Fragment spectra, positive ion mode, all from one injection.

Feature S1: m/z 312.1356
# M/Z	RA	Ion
110.071	34
140.051	101	C10H6N+
141.057	32
167.062	965	C11H7N2+
168.065	153
181.080	63
185.072	1000	C11H9N2O+
186.076	124
194.072	106	C12H8N3+
195.058	129
196.059	43
213.068	281	C12H9N2O2+
214.069	33
248.119	310	C16H14N3+
249.122	57
266.131	574	C16H16N3O+
267.134	148
312.134	33	C17H18N3O3+ precursor
Interpretation: Tentatively CC(C)C(NC(=O)c1cc2c(cn1)[nH]c1ccccc12)C(=O)O (C17H17N3O3, [M+H]+). Estimated probability 0.57. tR 342 s.
Structure candidates for C17H17N3O3 [M+H]+, most likely first: CC(C)C(NC(=O)c1cc2c(cn1)[nH]c1ccccc12)C(=O)O, p=0.57; CC(C)C(NC(=O)c1nccc2c1[nH]c1ccccc12)C(=O)O (in silico), p=0.05; none of these, p=0.38

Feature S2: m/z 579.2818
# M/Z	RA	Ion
102.055	122
115.041	192
147.120	120	C8H19S+
149.027	118	C5H9O3S+
157.995	115
249.009	195	C8H9O7S+
254.097	181
311.259	160
313.163	111
341.052	182
353.266	1000
354.270	346
365.141	182
376.250	168
395.270	115
453.465	117
564.995	118
579.281	157	C25H48NaO11S+ precursor
Interpretation: A weak lead: SQMG 16:0, C25H48O11S, [M+Na]+. This scan alone may not settle the call. Estimated probability 0.69. tR 405 s.

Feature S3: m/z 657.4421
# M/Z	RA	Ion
101.061	146	C5H9O2+
107.052	90
149.062	120
164.116	89
219.180	120
259.177	99
267.126	995
268.125	189
323.188	1000	C18H27O5+
324.191	240
325.201	103	C18H29O5+
415.177	426	C23H27O7+
416.184	94
433.193	176
471.241	156	C27H35O7+
472.245	118
489.247	95	C27H37O8+
527.305	130	C31H43O7+
Interpretation: Tentatively CC(C)(C)c1cc(CCC(=O)OCC(CO)(CO)COC(=O)CCc2cc(C(C)(C)C)c(O)c(C(C)(C)C)c2)cc(C(C)(C)C)c1O (C39H60O8, [M+H]+). Class: Benzene and substituted derivatives. Estimated probability 0.61. tR 501 s.
Structure candidates for C39H60O8 [M+H]+, most likely first: CC(C)(C)c1cc(CCC(=O)OCC(CO)(CO)COC(=O)CCc2cc(C(C)(C)C)c(O)c(C(C)(C)C)c2)cc(C(C)(C)C)c1O, p=0.61; CC(C)(C)c1cc(CCC(=O)OCC(C)(COC(=O)CCc2cc(C(C)(C)C)c(O)c(C(C)(C)C)c2)C(O)O)cc(C(C)(C)C)c1O, p=0.07; none of these, p=0.32

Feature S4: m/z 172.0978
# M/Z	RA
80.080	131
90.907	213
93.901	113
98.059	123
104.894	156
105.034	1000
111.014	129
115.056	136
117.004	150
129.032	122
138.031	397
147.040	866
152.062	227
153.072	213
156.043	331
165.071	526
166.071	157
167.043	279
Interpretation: Tentative composition C8H14NO3+. This scan alone may not settle the call. Much of the strong signal is not assigned to this ion. tR 348 s.

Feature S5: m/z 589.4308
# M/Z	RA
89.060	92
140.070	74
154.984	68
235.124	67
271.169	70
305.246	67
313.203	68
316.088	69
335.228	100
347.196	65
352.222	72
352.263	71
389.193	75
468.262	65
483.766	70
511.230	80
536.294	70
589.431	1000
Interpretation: Tentative composition C30H62NaO9+. This ion alone may not settle the call. tR 486 s.

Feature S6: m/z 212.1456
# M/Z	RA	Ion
80.050	69	C5H6N+
91.055	131	C7H7+
93.057	110
98.063	79
100.990	69
109.045	75
113.056	75
120.082	1000	C8H10N+
121.088	113
125.078	70
130.088	188
135.107	169
154.076	91
167.065	92
169.091	205
170.099	196
193.104	69
212.144	290	C15H18N+ precursor
Interpretation: C15H18N+; most likely C15H17N as [M+H]+. No structure assigned. This scan alone may not settle the call. Estimated probability 0.79. tR 432 s.

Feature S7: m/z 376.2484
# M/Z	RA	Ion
99.080	39	C6H11O+
119.087	68	C9H11+
121.104	38
137.099	125
137.119	43
143.087	76	C11H11+
164.107	97	C10H14NO+
168.935	37
182.121	47
204.102	76	C12H14NO2+
204.140	40	C13H18NO+
204.183	39
206.111	38
264.122	168	C14H18NO4+
265.129	44
316.224	183	C20H30NO2+
317.235	40
376.249	1000	C22H34NO4+ precursor
Interpretation: Tentative composition C22H34NO4+. This scan alone may not settle the call. Estimated probability 0.70. tR 459 s.

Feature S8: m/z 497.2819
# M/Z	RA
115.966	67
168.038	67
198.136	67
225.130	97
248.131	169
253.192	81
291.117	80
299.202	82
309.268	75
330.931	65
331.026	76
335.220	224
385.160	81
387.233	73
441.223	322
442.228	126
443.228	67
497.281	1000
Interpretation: Tentative composition C28H43NaO4P+. This ion alone may not settle the call. tR 521 s.

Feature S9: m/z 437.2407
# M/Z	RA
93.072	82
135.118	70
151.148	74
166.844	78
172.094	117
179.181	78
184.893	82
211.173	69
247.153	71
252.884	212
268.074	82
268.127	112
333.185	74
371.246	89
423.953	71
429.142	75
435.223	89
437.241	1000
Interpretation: Small ions: 135.118 C10H15+, 93.072 C7H9+. No confident formula. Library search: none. tR 535 s.

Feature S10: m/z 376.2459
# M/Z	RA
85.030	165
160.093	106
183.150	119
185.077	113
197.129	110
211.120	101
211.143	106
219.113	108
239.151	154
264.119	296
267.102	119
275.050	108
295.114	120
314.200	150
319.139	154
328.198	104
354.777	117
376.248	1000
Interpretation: Composition C20H35NNaO4+; not identified further. This ion alone may not settle the call. tR 406 s.

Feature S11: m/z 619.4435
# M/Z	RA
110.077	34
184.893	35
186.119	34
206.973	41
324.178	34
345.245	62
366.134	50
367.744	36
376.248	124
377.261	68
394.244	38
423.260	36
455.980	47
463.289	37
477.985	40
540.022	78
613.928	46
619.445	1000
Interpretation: Tentative composition C31H64NaO10+. This ion alone may not settle the call. tR 460 s.

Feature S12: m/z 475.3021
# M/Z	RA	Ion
90.978	56
91.059	58
147.120	94
172.097	47
175.015	97	C6H8O4P+
216.130	47
251.050	1000
252.051	265
307.113	920	C16H20O4P+
308.119	77
308.169	78
363.176	653	C20H28O4P+
364.181	228
365.177	60
419.233	69	C24H36O4P+
420.236	71
421.245	66
432.947	54
Interpretation: Tentative composition C28H44O4P+. Class: Organic phosphoric acids and derivatives. Estimated probability 0.90. tR 522 s.

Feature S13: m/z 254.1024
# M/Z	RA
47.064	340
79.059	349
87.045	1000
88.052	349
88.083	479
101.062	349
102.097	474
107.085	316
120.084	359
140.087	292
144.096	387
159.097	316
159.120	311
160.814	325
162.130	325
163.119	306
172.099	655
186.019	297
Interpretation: Small ions: 87.045 C4H7O2+. No confident formula. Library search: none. tR 484 s.

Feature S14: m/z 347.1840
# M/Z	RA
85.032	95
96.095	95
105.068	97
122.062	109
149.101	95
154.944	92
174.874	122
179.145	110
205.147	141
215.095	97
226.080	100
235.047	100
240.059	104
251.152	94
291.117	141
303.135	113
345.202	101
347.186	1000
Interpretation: Tentative composition C18H28NaO5+. This ion alone may not settle the call. tR 385 s.

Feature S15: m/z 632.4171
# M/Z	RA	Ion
117.092	55	C6H13O2+
205.090	38
308.158	70
313.201	39
446.331	44	C27H44NO4+
447.296	81
460.270	161	C24H39NNaO6+
461.270	96
502.289	43
506.343	41
520.292	160	C26H43NNaO8+
521.292	76
572.397	144
573.400	53
575.357	53	C31H52NaO8+
576.393	77
630.401	52
632.419	1000	C34H59NNaO8+ precursor
Interpretation: Tentative composition C34H59NNaO8+. This scan alone may not settle the call. Estimated probability 0.72. tR 520 s.

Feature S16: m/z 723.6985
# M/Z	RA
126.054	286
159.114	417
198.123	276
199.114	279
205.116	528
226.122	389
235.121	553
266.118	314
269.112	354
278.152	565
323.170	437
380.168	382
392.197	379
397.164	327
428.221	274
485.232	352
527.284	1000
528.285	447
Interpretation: No confident formula. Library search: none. tR 327 s.

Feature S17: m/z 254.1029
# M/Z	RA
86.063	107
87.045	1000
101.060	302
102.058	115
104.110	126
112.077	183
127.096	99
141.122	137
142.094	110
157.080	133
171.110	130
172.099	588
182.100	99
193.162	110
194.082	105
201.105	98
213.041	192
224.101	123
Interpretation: Tentative composition C12H16NO5+. Much of the strong signal is not assigned to this ion. tR 519 s.

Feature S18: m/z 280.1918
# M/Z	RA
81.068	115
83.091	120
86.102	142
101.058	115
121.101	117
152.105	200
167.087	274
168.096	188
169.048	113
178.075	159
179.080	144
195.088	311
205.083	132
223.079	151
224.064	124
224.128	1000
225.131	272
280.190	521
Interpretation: C16H26NO3+; most likely C16H25NO3 as [M+H]+. No structure assigned. tR 399 s.

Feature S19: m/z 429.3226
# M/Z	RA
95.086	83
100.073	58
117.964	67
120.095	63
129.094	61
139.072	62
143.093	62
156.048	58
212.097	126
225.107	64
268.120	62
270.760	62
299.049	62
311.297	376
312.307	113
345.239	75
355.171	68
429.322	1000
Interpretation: Small ions: 95.086 C7H11+. No confident formula. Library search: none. tR 452 s.

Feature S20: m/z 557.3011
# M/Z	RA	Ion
84.092	69
95.086	101	C7H11+
109.030	48
109.104	136
123.118	86	C9H15+
124.120	53
137.132	114	C10H17+
191.000	151	C6H7O5S+
213.187	44	C13H25O2+
221.228	45	C16H29+
239.237	577	C16H31O+
240.243	114
257.248	167	C16H33O2+
313.275	1000	C19H37O3+
314.278	233
315.279	73
332.282	42
343.243	46	C23H35S+
Interpretation: A weak lead: SQMG 16:0, C25H48O11S, [M+H]+. Estimated probability 0.63. tR 404 s.

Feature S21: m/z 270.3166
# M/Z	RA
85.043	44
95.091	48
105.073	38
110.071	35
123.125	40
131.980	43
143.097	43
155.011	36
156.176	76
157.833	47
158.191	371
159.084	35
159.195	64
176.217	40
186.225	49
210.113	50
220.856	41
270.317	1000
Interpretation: Tentative composition C18H40N+. tR 370 s.

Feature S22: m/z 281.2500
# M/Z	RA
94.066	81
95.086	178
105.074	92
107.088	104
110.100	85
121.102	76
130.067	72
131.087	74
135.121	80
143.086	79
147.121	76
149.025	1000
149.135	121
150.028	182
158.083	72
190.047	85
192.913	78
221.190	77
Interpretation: Tentative composition C18H33O2+. This scan alone may not settle the call. Much of the strong signal is not assigned to this ion. tR 449 s.

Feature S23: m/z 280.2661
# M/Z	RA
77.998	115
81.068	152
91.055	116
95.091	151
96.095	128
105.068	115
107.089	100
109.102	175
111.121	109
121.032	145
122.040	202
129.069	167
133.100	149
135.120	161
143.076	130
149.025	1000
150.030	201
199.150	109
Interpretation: Small ions: 109.102 C8H13+. No confident formula. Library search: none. tR 463 s.

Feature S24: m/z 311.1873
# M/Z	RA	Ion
81.072	80
107.051	72
111.044	215	C6H7O2+
112.105	69
125.061	84	C7H9O2+
129.924	71
135.046	87	C8H7O2+
139.025	73
152.109	68
153.056	251	C8H9O3+
153.882	69
181.120	103	C11H17O2+
182.089	69
191.109	323	C12H15O2+
209.118	1000	C12H17O3+
210.121	113
219.104	101
237.116	185
Interpretation: C17H27O5+; most likely C17H26O5 as [M+H]+. No structure assigned. This scan alone may not settle the call. Estimated probability 0.75. tR 336 s.
Structure candidates for C17H26O5 [M+H]+, most likely first: COCCCOc1cc(CC(C(=O)O)C(C)C)ccc1OC, p=0.21; COc1cc(OCCC(OC)OC)cc2c1CCC(C)(C)O2, p=0.03; none of these, p=0.76

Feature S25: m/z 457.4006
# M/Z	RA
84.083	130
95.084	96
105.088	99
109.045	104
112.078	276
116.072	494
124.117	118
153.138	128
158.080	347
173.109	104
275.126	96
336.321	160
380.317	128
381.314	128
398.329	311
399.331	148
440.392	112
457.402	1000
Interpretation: Precursor loses C3H9N to 398.329. Small ions: 116.072 C5H10NO2+, 84.083 C5H10N+. Possible markers: 84.083 (lysine or pipecolate immonium). Tentative formulas, best first: C26H53N2O4+ (score 0.16, explains 55%). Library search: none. tR 388 s.

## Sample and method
Source given for the study: environmental samples
Mass spectrometer: maXis
Preparation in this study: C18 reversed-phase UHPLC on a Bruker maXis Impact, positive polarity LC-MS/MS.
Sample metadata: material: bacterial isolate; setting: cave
Project: Cave Bacteria Metabolic Profiling
Tags: Cave Bacteria
Repository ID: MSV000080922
